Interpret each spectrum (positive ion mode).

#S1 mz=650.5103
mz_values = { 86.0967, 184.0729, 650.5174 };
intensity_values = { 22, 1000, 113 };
ion = ["", "C5H15NO4P+", "precursor"]
Assignment: Probably PC O-27:0, C35H72NO7P, as [M+H]+. It comes off at 483 s. Energy setting: 25.

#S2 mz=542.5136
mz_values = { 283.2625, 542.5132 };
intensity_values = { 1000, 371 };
ion = ["C18H35O2+", "precursor"]
Assignment: Tentatively FAHFA 33:0, CCCCCCCCCCCCCCC(=O)OC(CCCCCCCCC)CCCCCCCC(=O)O or a related isomer (C33H64O4, [M+NH4]+). It comes off at 534 s. Energy setting: 25.

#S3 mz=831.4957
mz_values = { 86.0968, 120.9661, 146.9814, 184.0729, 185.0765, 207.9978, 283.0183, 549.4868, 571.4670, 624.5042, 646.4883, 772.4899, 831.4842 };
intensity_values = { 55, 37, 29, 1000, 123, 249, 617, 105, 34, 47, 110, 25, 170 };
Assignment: Ion formula C44H74NNaO10P+; adduct and structure open. The selected precursor is its M+1 isotope peak. It comes off at 488 s. Energy setting: 25.

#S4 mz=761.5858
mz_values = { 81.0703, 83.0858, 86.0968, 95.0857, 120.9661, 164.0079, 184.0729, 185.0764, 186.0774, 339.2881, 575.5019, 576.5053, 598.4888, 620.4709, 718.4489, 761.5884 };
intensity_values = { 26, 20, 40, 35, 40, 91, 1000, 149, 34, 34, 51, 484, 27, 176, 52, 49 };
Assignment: Likely formula C42H82NO8P ([M+H]+, ion C42H83NO8P+). Likely class: Glycerophospholipids. The selected precursor is its M+1 isotope peak. The spectrum may be mixed. It comes off at 518 s. Energy setting: 25.

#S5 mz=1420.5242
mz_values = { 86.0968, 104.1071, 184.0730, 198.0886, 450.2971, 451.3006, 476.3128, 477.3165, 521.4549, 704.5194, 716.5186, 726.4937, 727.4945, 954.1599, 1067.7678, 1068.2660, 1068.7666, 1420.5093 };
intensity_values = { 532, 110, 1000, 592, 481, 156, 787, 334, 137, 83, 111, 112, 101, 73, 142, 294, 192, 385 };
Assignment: Small ions: 104.1071 C5H14NO+, 86.0968 C5H12N+. Formula: undetermined. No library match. It comes off at 489 s. Energy setting: 25.

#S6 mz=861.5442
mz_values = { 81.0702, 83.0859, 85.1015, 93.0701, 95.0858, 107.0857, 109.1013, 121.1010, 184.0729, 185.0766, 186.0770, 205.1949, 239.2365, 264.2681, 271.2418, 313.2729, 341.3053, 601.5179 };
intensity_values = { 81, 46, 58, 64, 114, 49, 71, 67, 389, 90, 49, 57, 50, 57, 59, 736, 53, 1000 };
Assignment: Small ions: 121.1010 C9H13+, 109.1013 C8H13+, 95.0858 C7H11+, 93.0701 C7H9+, 85.1015 C6H13+, 81.0702 C6H9+. Formula: undetermined. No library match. It comes off at 543 s. Energy setting: 25.

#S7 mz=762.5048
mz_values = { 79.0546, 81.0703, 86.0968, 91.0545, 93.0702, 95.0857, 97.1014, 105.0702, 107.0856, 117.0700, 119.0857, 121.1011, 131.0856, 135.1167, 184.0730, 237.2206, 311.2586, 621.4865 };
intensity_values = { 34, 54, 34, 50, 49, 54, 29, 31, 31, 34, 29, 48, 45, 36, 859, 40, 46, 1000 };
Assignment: Ion formula C43H73NO8P+; adduct and structure open. It comes off at 501 s. Energy setting: 25.

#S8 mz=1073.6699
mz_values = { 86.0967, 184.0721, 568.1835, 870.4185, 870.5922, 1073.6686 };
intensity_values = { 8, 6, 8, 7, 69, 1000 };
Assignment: Precursor loses C8H13NO5 to 870.5922. Small ions: 86.0967 C5H12N+. Formula: undetermined. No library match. It comes off at 495 s. Energy setting: 25.

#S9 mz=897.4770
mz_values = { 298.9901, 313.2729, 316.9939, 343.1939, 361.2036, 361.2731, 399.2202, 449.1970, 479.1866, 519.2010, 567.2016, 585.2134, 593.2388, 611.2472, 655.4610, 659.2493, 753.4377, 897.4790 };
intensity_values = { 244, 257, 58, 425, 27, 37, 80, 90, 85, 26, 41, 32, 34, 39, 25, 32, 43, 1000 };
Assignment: Ion formula probably C50H76KNaO8P+. This ion alone may not settle the call. It comes off at 493 s. Energy setting: 25.

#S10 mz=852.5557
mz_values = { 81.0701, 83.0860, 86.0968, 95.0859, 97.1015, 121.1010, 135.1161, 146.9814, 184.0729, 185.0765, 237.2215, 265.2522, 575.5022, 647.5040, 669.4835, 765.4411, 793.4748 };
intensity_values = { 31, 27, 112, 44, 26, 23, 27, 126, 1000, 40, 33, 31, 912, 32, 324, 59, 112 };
ion = ["", "", "", "C7H11+", "", "", "", "", "C5H15NO4P+", "", "", "", "C37H67O4+", "", "C37H67NO9+•", "", ""]
Assignment: Ion formula probably C43H83NO13P+. This ion alone may not settle the call. It comes off at 492 s. Energy setting: 25.

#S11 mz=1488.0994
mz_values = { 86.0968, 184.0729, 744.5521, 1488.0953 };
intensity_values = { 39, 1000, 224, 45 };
ion = ["", "C5H15NO4P+", "", "precursor"]
Assignment: Ion formula probably C82H157N2O16P2+. It comes off at 535 s. Energy setting: 25.

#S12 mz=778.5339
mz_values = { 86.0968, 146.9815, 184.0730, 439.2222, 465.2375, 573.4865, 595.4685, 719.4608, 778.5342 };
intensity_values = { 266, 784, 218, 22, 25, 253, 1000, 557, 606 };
ion = ["C5H12N+", "C2H5NaO4P+", "", "", "", "", "", "C39H69NaO8P+", "precursor"]
Assignment: Ion formula probably C42H78NNaO8P+. Likely class: Glycerophospholipids. It comes off at 516 s. Energy setting: 25.

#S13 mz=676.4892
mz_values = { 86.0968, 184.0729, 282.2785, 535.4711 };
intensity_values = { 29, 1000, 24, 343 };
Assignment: Precursor loses C2H8NO4P to 535.4711. Formula: undetermined. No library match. The spectrum may be mixed. It comes off at 546 s. Energy setting: 25.

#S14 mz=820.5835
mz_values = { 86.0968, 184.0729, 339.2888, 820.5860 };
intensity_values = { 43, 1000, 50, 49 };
ion = ["C5H12N+", "C5H15NO4P+", "C21H39O3+", "precursor"]
Assignment: Ion formula probably C47H83NO8P+. It comes off at 545 s. Energy setting: 25.

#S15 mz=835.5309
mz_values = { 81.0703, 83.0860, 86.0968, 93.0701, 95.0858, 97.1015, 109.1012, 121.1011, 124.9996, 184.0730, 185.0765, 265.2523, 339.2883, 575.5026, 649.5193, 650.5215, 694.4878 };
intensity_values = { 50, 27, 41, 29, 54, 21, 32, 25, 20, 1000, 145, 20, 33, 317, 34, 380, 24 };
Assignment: Small ions: 95.0858 C7H11+, 81.0703 C6H9+. Formula: undetermined. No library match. It comes off at 502 s. Energy setting: 25.

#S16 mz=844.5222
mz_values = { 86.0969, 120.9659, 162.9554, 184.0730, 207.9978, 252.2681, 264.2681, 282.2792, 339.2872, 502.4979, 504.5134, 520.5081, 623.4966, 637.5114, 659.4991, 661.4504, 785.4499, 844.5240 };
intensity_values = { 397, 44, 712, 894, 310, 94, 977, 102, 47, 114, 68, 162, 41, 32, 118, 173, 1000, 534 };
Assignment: Precursor loses C3H9N to 785.4499. Small ions: 86.0969 C5H12N+. Formula: undetermined. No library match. It comes off at 524 s. Energy setting: 25.

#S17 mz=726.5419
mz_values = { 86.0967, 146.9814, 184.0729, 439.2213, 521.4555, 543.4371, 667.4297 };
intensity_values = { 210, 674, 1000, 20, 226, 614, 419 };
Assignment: Ion formula probably C41H77NO7P+. The spectrum may be mixed. It comes off at 496 s. Energy setting: 25.

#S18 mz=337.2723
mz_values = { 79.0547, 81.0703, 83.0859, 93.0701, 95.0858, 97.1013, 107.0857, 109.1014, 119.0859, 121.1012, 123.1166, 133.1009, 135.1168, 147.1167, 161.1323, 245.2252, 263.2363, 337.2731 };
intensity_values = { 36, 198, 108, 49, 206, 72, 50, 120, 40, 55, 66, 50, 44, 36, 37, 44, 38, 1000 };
ion = ["C6H7+", "C6H9+", "C6H11+", "C7H9+", "C7H11+", "C7H13+", "C8H11+", "C8H13+", "C9H11+", "C9H13+", "C9H15+", "C10H13+", "C10H15+", "C11H15+", "C12H17+", "", "C18H31O+", "precursor"]
Assignment: Likely formula C21H38O4 ([M+H-H2O]+, ion C21H37O3+). It comes off at 490 s. Energy setting: 25.

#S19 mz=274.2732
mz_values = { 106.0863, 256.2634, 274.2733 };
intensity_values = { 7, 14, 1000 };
ion = ["C4H12NO2+", "C16H34NO+", "precursor"]
Assignment: Ion formula C16H36NO2+; adduct and structure open. This scan alone may not settle the call. It comes off at 506 s. Energy setting: 25.
Possible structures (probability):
Palmitic acid, CCCCCCCCCCCCCCCC(=O)O as [M+NH4]+ (30%)
Lauryldiethanolamine, CCCCCCCCCCCCN(CCO)CCO as [M+H]+ (7%)
none of these (63%)

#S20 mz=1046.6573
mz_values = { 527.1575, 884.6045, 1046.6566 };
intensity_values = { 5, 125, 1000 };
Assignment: Likely formula C52H97NO18 ([M+Na]+, ion C52H97NNaO18+). It comes off at 536 s. Energy setting: 25.

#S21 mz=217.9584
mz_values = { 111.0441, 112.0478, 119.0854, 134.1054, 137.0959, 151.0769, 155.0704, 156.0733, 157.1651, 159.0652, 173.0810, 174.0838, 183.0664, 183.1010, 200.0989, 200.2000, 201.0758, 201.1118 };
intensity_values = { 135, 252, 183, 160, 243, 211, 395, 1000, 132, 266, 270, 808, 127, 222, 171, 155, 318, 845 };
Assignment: Formula: undetermined. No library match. It comes off at 498 s. Energy setting: 25.

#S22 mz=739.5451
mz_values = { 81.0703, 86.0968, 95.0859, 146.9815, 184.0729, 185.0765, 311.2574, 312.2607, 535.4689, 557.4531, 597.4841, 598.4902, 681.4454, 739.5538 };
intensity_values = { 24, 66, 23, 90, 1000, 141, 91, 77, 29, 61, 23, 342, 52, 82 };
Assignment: Probably PC O-34:5, C42H76NO7P, as [M+H]+. The selected precursor is its M+1 isotope peak. It comes off at 527 s. Energy setting: 25.

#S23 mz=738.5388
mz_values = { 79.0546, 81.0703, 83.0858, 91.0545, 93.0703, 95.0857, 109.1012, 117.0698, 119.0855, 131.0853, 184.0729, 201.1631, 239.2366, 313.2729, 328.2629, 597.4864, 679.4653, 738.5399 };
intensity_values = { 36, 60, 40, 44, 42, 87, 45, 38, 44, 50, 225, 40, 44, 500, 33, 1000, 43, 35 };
ion = ["", "C6H9+", "", "C7H7+", "C7H9+", "C7H11+", "C8H13+", "", "C9H11+", "C10H11+", "", "C15H21+", "C16H31O+", "", "", "", "", "precursor"]
Assignment: Probably PC O-32:2, C40H78NO7P, as [M+Na]+. This ion alone may not settle the call. It comes off at 541 s. Energy setting: 25.

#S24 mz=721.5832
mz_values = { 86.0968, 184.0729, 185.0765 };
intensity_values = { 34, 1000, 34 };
ion = ["", "C5H15NO4P+", ""]
Assignment: Likely formula C39H81N2O7P ([M+H]+, ion C39H82N2O7P+). It comes off at 511 s. Energy setting: 25.

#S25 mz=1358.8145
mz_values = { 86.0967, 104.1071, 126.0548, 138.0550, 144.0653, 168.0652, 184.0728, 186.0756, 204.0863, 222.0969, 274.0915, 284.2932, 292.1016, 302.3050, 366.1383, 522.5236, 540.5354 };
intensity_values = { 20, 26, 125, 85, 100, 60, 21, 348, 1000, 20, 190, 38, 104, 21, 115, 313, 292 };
ion = ["", "", "C6H8NO2+", "C7H8NO2+", "C6H10NO3+", "C8H10NO3+", "", "C8H12NO4+", "C8H14NO5+", "", "C11H16NO7+", "", "", "", "", "", ""]
Assignment: Tentatively GM2 d18:0/16:0, CCCCCCCCCCCCCCCC(=O)NC(COC1OC(CO)C(OC2OC(CO)C(OC3OC(CO)C(O)C(O)C3NC(C)=O)C(OC3(C(=O)O)CC(O)C(NC(C)=O)C(C(O)C(O)CO)O3)C2O)C(O)C1O)C(O)CCCCCCCCCCCCCCC or a related isomer (C65H119N3O26, [M+H]+). It comes off at 484 s. Energy setting: 25.
Possible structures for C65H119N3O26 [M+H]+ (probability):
GM2 d18:0/16:0, CCCCCCCCCCCCCCCC(=O)NC(COC1OC(CO)C(OC2OC(CO)C(OC3OC(CO)C(O)C(O)C3NC(C)=O)C(OC3(C(=O)O)CC(O)C(NC(C)=O)C(C(O)C(O)CO)O3)C2O)C(O)C1O)C(O)CCCCCCCCCCCCCCC (15%)
none of these (85%)

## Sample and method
Organism: Homo sapiens
Mass spectrometer: ABI Sciex 6600 TripleTOF
Strain: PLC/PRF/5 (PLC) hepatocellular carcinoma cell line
Material: Cultured cells
Genotype: wild type
Sample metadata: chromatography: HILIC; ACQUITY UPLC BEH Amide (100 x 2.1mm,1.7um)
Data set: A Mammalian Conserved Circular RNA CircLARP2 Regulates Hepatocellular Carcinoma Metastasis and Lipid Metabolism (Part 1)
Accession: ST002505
